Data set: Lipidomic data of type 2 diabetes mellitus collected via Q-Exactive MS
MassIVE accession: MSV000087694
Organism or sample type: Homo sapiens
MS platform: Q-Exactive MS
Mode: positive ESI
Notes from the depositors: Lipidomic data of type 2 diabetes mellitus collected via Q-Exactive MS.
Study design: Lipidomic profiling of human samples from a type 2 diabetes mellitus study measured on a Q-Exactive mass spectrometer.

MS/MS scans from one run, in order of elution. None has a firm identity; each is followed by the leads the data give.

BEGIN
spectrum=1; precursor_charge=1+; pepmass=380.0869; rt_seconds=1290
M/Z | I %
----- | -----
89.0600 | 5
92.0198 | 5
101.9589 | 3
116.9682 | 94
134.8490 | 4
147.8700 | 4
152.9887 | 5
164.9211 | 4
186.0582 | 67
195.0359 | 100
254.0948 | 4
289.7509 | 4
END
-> Formula candidates: C17H16F2N3O3S+ 0.53. The first would be C17H15F2N3O3S as [M+H]+. Under C17H16F2N3O3S+: fragment formulas: 254.0948 C11H13FN3O3+, 186.0582 C8H12NO2S+.

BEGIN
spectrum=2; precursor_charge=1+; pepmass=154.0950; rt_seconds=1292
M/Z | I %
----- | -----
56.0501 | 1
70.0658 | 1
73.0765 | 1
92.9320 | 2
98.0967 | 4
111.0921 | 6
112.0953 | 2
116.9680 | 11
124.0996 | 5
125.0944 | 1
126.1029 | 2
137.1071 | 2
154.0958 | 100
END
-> The ion is C5H13N3NaO+. This ion alone may not settle the call.

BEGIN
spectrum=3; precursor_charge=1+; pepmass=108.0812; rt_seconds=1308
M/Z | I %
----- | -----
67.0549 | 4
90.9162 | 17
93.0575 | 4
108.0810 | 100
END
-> Likely formula C7H9N ([M+H]+, ion C7H10N+).

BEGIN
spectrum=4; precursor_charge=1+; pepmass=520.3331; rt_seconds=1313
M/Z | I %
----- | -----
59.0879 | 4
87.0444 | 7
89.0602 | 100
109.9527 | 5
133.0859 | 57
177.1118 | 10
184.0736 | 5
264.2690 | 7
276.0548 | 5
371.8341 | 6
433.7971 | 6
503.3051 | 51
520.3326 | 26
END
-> [M+NH4]+ of C22H46O12; best candidate, uncertain: undecaethylene glycol, OCCOCCOCCOCCOCCOCCOCCOCCOCCOCCOCCO.
Possible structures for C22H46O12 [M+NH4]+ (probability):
undecaethylene glycol, OCCOCCOCCOCCOCCOCCOCCOCCOCCOCCOCCO, p=61%
other, p=39%
Peak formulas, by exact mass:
520.3326 C22H50NO12+ (precursor)
264.2690 C18H34N+
177.1118 C8H17O4+
133.0859 C6H13O3+
89.0602 C4H9O2+
87.0444 C4H7O2+

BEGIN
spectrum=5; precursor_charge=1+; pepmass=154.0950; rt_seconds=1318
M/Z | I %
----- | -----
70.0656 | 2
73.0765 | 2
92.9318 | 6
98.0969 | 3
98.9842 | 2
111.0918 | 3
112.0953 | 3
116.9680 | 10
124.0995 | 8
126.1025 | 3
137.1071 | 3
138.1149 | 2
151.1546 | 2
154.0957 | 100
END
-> The ion is C5H13N3NaO+. This ion alone may not settle the call.

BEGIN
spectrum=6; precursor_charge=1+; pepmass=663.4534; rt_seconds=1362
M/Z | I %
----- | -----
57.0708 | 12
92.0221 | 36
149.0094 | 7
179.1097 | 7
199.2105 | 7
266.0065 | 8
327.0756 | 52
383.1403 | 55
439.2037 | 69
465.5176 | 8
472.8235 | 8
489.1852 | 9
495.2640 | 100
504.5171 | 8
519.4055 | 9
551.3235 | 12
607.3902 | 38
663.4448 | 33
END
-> Ion formula probably C42H64O4P+. This spectrum alone may not be enough to confirm it.

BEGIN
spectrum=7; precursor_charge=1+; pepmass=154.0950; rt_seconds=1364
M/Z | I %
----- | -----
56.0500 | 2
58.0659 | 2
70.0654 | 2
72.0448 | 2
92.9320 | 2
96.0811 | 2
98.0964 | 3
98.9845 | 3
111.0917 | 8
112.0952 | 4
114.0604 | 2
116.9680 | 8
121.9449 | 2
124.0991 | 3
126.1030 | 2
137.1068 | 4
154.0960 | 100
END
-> Small ions: 72.0448 C3H6NO+, 70.0654 C4H8N+, 56.0500 C3H6N+.

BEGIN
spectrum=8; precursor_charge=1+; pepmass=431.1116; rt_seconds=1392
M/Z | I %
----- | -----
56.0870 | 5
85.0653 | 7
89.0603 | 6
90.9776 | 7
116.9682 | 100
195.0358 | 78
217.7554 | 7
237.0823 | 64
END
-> Small ions: 89.0603 C4H9O2+, 85.0653 C5H9O+.

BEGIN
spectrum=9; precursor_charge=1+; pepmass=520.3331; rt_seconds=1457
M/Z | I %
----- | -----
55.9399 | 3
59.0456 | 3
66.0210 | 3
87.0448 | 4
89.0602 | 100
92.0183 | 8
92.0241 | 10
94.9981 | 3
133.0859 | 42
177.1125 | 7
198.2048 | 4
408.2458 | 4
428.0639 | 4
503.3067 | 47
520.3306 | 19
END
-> [M+NH4]+ of C22H46O12; best candidate, uncertain: undecaethylene glycol, OCCOCCOCCOCCOCCOCCOCCOCCOCCOCCOCCO.
Possible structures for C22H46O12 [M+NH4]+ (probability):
undecaethylene glycol, OCCOCCOCCOCCOCCOCCOCCOCCOCCOCCOCCO, p=61%
other, p=39%
Peak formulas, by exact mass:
520.3306 C22H50NO12+ (precursor)
503.3067 C22H47O12+ (NH3 lost)
177.1125 C8H17O4+
133.0859 C6H13O3+
89.0602 C4H9O2+

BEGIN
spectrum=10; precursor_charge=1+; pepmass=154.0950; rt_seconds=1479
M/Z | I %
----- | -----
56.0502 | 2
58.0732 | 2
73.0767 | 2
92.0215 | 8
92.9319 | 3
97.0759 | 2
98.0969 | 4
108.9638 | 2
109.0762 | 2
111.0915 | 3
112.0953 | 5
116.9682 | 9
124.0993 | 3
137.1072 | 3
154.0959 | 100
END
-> Small ions: 73.0767 C3H9N2+.

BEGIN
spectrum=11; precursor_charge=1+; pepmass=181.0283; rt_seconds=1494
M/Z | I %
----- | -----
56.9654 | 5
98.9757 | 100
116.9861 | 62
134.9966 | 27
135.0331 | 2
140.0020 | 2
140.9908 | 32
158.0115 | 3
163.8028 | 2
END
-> Reads as calcium adduct ion (CaC6H9N2O2+).

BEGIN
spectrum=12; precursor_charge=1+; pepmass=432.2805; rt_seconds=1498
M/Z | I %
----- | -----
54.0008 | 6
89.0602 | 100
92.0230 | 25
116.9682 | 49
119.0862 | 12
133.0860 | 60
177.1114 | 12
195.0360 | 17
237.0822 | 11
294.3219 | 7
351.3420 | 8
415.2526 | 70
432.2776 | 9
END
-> Ion formula probably C18H42NO10+. This spectrum alone may not be enough to confirm it.
